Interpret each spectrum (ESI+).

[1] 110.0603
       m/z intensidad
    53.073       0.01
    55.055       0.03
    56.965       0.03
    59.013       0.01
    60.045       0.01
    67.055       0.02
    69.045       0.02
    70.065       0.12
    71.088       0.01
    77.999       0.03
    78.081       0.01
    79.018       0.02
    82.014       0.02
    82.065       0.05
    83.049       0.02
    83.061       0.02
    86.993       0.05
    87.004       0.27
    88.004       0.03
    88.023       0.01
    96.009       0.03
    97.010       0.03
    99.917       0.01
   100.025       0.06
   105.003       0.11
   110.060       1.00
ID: Tentative composition C6H8NO+. Retention 3.9 min.

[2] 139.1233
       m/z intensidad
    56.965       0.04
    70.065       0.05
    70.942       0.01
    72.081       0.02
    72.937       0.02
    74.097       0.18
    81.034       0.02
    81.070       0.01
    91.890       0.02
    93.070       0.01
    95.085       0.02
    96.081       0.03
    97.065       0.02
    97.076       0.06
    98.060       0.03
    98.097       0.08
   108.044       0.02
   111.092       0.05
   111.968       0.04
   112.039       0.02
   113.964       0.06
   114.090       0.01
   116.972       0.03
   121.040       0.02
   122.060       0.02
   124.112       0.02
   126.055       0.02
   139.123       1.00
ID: Tentative composition C8H15N2+. This spectrum alone may not be enough to confirm it. Retention 4.0 min.
Peak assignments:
139.123 = C8H15N2+ precursor
111.092 = C6H11N2+ (C2H4 lost)
98.097 = C6H12N+ (C2H3N lost)
97.076 = C5H9N2+ (C3H6 lost)
96.081 = C6H10N+ (C2H5N lost)
95.085 = C7H11+ (CH4N2 lost)
93.070 = C7H9+ (CH6N2 lost)
81.070 = C6H9+ (C2H6N2 lost)
74.097 = C4H12N+ (C4H3N lost)
72.081 = C4H10N+ (C4H5N lost)
70.065 = C4H8N+ (C4H7N lost)

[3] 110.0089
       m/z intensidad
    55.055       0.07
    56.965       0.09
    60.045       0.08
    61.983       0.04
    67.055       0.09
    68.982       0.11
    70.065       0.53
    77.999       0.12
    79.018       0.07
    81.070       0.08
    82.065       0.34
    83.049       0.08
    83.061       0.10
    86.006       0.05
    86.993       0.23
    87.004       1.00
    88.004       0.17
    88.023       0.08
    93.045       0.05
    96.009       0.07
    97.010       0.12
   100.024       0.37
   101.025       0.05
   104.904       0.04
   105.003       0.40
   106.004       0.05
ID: Probably not a sample metabolite as such: magnesium adduct ion, MgC3H4NO2+. Retention 4.1 min.

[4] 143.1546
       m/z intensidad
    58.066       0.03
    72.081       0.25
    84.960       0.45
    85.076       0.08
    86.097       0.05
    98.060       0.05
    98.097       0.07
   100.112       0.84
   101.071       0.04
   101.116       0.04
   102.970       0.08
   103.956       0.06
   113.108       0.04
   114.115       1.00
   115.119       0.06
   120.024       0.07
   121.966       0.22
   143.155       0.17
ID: C8H19N2+; most likely C8H18N2 as [M+H]+. No structure assigned. Retention 4.0 min.
Peak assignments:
143.155 = C8H19N2+ precursor
100.112 = C6H14N+ (C2H5N lost)
98.097 = C6H12N+ (C2H7N lost)
86.097 = C5H12N+ (C3H7N lost)
85.076 = C4H9N2+ (C4H10 lost)
72.081 = C4H10N+ (C4H9N lost)

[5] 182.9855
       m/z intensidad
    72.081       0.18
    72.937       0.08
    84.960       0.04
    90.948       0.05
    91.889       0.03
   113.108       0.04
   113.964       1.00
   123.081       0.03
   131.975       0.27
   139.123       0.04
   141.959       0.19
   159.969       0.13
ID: Likely inorganic or metal-containing ion. Retention 3.9 min.

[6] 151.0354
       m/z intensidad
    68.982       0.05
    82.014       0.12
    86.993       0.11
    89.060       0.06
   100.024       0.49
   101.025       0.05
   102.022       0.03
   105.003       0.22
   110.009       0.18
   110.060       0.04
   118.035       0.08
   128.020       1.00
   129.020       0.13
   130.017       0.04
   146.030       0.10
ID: Probably not a sample metabolite as such: magnesium adduct ion, MgC5H7N2O2+. Retention 3.9 min.

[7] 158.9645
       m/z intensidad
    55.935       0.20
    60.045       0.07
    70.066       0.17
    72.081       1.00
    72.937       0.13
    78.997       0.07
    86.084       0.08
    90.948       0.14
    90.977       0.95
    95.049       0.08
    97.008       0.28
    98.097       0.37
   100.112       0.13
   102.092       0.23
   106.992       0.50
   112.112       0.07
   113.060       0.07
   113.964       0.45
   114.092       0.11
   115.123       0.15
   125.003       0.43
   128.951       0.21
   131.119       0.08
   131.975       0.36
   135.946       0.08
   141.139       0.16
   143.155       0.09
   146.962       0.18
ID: No formula scored well. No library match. Retention 4.0 min.

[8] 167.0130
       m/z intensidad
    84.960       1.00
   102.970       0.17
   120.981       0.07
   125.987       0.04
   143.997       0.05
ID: Likely inorganic or metal-containing ion. Retention 3.9 min.

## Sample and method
Sample origin: Mus musculus
MS platform: Q Exactive
Preparation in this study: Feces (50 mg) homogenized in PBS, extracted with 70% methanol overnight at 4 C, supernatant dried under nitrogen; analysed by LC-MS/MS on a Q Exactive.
Sample: material: feces; treatment: mono-colonized with Prevotella stercorea
Title: Mono-Colonized GF Reporter Mice
